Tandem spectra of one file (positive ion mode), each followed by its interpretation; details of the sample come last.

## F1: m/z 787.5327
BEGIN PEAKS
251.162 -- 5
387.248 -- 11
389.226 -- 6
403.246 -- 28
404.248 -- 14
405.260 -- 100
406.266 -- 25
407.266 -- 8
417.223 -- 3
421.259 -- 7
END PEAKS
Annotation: Ion formula probably C44H76NaO10+. Estimated probability 0.53. tR 125 s.
Annotated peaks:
- 251.162 C13H24NaO3+
- 389.226 C30H29+
- 403.246 C22H36NaO5+
- 404.248 C31H32+•
- 405.260 C22H38NaO5+
- 421.259 C24H37O6+

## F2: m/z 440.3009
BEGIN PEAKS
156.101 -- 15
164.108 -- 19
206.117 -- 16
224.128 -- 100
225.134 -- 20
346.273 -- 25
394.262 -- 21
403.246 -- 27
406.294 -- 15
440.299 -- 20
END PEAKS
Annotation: Ion formula probably C24H42NO6+. Estimated probability 0.80. tR 133 s.
Annotated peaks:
- 156.101 C8H14NO2+
- 206.117 C12H16NO2+
- 224.128 C12H18NO3+
- 346.273 C22H36NO2+ (C2H6O4 lost)
- 440.299 precursor

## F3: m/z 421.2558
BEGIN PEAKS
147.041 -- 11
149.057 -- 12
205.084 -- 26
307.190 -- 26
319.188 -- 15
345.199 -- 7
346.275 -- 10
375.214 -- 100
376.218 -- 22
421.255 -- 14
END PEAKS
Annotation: Ion formula probably C22H38NaO6+. Another ion of the same compound would help confirm this. Estimated probability 0.77. tR 135 s.
Annotated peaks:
- 147.041 C7H8NaO2+
- 149.057 C7H10NaO2+
- 205.084 C10H14NaO3+
- 307.190 C18H27O4+
- 319.188 C17H28NaO4+
- 375.214 C20H32NaO5+ (C2H6O lost)
- 421.255 precursor

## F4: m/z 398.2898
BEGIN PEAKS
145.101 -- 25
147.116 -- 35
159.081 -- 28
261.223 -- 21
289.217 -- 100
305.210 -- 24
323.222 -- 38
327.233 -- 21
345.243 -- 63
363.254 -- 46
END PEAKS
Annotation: Ion formula probably C22H40NO5+. Estimated probability 0.84. tR 145 s.
Ranked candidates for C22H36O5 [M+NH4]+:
- Limaprost, CCCCC(C)CC(O)C=CC1C(O)CC(=O)C1CCCCC=CC(=O)O: 23%
- Dihomo-PGI2, CCCCCC(O)C=CC1C(O)CC2OC(=CCCCCCC(=O)O)CC21: 3%
- other: 74%
Annotated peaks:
- 159.081 C11H11O+
- 289.217 C19H29O2+
- 305.210 C19H29O3+ (C3H11NO2 lost)
- 323.222 C19H31O4+ (C3H9NO lost)
- 345.243 C22H33O3+ (2 H2O + NH3 lost)

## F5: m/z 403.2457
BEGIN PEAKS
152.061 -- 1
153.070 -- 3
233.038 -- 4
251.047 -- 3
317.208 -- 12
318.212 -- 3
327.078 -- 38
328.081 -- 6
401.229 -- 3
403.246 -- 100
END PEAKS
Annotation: Composition C22H36NaO5+; not identified further. A better scan would help confirm this. tR 147 s.

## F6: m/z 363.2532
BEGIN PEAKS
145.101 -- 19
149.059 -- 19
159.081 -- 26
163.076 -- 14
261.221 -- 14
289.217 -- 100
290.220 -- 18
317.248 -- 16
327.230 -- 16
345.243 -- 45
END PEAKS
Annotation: Composition C22H35O4+; not identified further. tR 147 s.

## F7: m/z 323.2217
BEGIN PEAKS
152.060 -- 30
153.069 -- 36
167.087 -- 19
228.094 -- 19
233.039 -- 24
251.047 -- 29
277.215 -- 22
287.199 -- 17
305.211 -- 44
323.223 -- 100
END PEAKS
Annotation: Likely formula C19H30O4 ([M+H]+, ion C19H31O4+). tR 148 s.

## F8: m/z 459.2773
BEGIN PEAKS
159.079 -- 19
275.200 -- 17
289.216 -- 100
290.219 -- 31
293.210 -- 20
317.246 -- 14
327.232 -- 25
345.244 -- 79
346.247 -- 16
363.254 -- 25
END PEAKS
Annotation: No confident formula. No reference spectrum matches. tR 148 s.

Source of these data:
MS platform: maXis
Study design: Synthetic mixtures of acyl esters were made by esterification with fatty acids of different chain lengths and analysed by LC-MS/MS to create reference MS/MS spectra. These spectra support reverse metabolomics searches of public data. No biological comparison is designed.
Method: LC-MS/MS, maXis Q-ToF, positive mode
Run type: standard
Material: synthetic acyl ester mixture with fatty acid C22:3
Title: Synthetic mixtures of acyl esters
Keywords: acyl esters, lipid
